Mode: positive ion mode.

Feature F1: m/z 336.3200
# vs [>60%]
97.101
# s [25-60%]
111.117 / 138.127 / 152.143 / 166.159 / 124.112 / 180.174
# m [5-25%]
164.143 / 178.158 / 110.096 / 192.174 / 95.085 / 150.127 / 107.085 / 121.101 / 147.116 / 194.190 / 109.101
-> Fragments with one fitting formula: 124.112 C8H14N+, 121.101 C9H13+, 111.117 C8H15+, 110.096 C7H12N+, 109.101 C8H13+, 107.085 C8H11+, 97.101 C7H13+, 95.085 C7H11+. No confident formula. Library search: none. Retention time: 29.4 min.

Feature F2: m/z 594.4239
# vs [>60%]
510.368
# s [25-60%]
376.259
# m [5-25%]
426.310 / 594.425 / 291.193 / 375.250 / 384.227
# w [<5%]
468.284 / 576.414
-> Candidate ion formulas, none certain: C36H56N3O4+ (100% of fragment height). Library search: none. Retention time: 28.4 min.

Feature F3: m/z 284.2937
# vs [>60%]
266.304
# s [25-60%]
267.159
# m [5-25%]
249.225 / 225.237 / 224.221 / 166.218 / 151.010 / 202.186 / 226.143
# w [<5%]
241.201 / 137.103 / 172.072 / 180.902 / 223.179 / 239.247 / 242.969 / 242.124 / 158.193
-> Ion formula probably C18H38NO+. Retention time: 28.9 min.

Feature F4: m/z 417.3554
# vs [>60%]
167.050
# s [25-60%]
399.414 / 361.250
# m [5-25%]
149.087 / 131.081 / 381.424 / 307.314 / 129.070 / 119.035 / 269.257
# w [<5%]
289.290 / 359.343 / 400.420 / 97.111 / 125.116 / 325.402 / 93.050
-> Fragments with one fitting formula: 131.081 C5H11N2O2+, 129.070 C10H9+. No confident formula. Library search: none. Retention time: 28.8 min.

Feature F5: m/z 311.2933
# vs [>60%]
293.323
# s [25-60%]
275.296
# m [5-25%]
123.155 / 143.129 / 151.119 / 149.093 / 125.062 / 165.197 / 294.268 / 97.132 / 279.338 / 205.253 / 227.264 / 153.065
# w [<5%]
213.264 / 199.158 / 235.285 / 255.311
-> Ion formula probably C20H39O2+. Some main peaks are unassigned, so the spectrum may be mixed. Retention time: 28.7 min.

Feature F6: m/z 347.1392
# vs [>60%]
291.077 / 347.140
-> Precursor loses C4H8 to 291.077. Candidate ion formulas, none certain: C19H24O4P+ (100% of fragment height); C20H24ClO3+ (100% of fragment height). The first would be C19H23O4P as [M+H]+. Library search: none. Retention time: 28.5 min.

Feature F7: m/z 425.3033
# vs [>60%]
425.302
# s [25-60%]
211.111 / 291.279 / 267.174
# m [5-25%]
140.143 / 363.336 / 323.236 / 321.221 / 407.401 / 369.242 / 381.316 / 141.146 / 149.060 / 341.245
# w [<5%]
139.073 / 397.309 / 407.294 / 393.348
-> Precursor loses CO2 to 381.316, C4H8 to 369.242. Fragments with one fitting formula: 140.143 C9H18N+. No confident formula. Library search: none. Retention time: 29.4 min.

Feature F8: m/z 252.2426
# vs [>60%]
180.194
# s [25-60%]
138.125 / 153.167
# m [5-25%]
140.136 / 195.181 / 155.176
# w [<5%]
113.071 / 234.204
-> The ion is C15H30N3+. This scan alone may not settle the call. Some main peaks are unassigned, so the spectrum may be mixed. Retention time: 28.9 min.

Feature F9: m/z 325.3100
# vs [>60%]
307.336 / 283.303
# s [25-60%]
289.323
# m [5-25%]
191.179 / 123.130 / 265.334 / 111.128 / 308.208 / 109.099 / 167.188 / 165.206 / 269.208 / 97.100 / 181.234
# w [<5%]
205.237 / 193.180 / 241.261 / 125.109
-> Ion formula probably C21H41O2+. This scan alone may not settle the call. Some main peaks are unassigned, so the spectrum may be mixed. Retention time: 29.6 min.

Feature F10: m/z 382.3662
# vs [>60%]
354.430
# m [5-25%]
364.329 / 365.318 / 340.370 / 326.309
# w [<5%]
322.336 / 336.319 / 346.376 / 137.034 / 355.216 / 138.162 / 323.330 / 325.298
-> Ion formula probably C24H48NO2+. Some main peaks are unassigned, so the spectrum may be mixed. Retention time: 29.1 min.

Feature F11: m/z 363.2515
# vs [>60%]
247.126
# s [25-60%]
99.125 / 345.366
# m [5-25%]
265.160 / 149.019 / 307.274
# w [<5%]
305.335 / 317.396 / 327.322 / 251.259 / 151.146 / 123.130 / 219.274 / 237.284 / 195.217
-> The ion is C22H35O4+. This scan alone may not settle the call. Some main peaks are unassigned, so the spectrum may be mixed. Retention time: 27.9 min.

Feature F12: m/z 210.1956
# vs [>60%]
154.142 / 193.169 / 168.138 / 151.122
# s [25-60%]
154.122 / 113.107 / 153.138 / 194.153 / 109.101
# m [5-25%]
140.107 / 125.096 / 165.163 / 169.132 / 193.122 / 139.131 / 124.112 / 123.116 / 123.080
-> The ion is C12H24N3+. This scan alone may not settle the call. Retention time: 28.7 min.

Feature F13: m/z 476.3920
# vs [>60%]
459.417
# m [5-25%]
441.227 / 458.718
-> Ion formula probably C26H54NO6+. This scan alone may not settle the call. Some main peaks are unassigned, so the spectrum may be mixed. Retention time: 28.2 min.

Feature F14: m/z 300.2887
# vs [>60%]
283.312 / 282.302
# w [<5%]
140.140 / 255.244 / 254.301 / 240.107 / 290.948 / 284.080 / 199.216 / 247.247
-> The ion is C18H38NO2+. Some main peaks are unassigned, so the spectrum may be mixed. Retention time: 29.6 min.

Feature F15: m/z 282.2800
# vs [>60%]
282.278 [C18H36NO+ (precursor)]
# m [5-25%]
265.251 [C18H33O+] / 247.241 [C18H31+] / 97.101 [C7H13+]
# w [<5%]
111.116 [C8H15+] / 114.091 [C6H12NO+] / 135.116 [C10H15+] / 149.132 [C11H17+] / 95.085 [C7H11+] / 142.122 [C8H16NO+] / 109.101 [C8H13+] / 128.107 [C7H14NO+] / 121.101 [C9H13+] / 100.075 [C5H10NO+] / 163.148 / 170.153 [C10H20NO+] / 123.116 [C9H15+] / 226.215 [C14H28NO+]
-> A weak lead: FA 18:1 amide, C18H35NO, [M+H]+. Estimated probability 0.61. Retention time: 27.8 min.

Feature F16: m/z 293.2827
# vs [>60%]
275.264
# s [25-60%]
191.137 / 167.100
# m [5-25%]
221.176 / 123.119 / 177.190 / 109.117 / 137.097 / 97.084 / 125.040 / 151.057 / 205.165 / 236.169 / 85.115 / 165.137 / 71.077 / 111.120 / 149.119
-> The ion is C20H37O+. This scan alone may not settle the call. Some main peaks are unassigned, so the spectrum may be mixed. Retention time: 28.8 min.

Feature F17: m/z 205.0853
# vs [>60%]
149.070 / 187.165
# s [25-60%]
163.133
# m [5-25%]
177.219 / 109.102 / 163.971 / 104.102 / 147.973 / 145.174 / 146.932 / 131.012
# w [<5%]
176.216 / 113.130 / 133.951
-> Ion formula probably C12H13O3+. This scan alone may not settle the call. Some main peaks are unassigned, so the spectrum may be mixed. Retention time: 28.9 min.

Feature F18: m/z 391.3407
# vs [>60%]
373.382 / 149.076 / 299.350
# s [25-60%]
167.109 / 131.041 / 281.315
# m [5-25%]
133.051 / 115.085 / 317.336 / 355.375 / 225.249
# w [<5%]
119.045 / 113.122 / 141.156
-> The ion is C22H47O5+. This scan alone may not settle the call. Some main peaks are unassigned, so the spectrum may be mixed. Retention time: 28.2 min.

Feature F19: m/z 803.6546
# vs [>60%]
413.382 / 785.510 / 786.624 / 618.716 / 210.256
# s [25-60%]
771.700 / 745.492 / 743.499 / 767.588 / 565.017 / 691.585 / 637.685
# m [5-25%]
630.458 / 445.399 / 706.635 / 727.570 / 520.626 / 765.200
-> The ion is C44H92NaO10+. Another ion of the same compound would help confirm this. Retention time: 28.2 min.

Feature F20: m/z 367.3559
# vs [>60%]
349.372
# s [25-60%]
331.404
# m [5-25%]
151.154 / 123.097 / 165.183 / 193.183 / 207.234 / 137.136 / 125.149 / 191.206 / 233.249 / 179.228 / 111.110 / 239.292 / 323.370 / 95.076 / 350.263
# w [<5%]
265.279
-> Ion formula probably C24H47O2+. Some main peaks are unassigned, so the spectrum may be mixed. Retention time: 29.1 min.

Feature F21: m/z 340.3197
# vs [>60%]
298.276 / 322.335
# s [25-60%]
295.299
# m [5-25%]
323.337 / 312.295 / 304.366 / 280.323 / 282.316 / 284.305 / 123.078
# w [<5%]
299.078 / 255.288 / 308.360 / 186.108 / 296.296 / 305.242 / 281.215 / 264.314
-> Ion formula probably C21H42NO2+. Retention time: 29.2 min.

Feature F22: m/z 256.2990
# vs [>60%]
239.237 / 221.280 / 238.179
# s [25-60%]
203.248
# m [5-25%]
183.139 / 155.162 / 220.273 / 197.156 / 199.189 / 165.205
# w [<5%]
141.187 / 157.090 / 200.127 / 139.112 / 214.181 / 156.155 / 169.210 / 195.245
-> Ion formula probably C17H38N+. Some main peaks are unassigned, so the spectrum may be mixed. Retention time: 29.1 min.

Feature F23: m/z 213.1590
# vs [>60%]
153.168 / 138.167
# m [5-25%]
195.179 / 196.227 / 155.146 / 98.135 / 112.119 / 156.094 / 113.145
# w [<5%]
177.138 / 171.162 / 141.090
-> The ion is C11H21N2O2+. This scan alone may not settle the call. Some main peaks are unassigned, so the spectrum may be mixed. Retention time: 29.6 min.

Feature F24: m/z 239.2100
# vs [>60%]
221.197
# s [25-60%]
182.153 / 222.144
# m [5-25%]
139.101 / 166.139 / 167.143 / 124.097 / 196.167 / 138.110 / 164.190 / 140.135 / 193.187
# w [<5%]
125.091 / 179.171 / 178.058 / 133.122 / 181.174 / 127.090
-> The ion is C14H27N2O+. This scan alone may not settle the call. Retention time: 29.1 min.

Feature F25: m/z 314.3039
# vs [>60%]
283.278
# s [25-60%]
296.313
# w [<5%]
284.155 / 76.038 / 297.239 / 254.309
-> The ion is C19H40NO2+. Some main peaks are unassigned, so the spectrum may be mixed. Retention time: 28.2 min.

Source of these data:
Sample origin: Homo sapiens
Mass spectrometer: LTQ Orbitrap Velos
Run details: time: 24 h; treatment: icMERS-CoV infection; method: lipidomics LC-MS/MS positive mode, HSS T3 column, LTQ Orbitrap Velos; material: primary human airway epithelial cells
Study: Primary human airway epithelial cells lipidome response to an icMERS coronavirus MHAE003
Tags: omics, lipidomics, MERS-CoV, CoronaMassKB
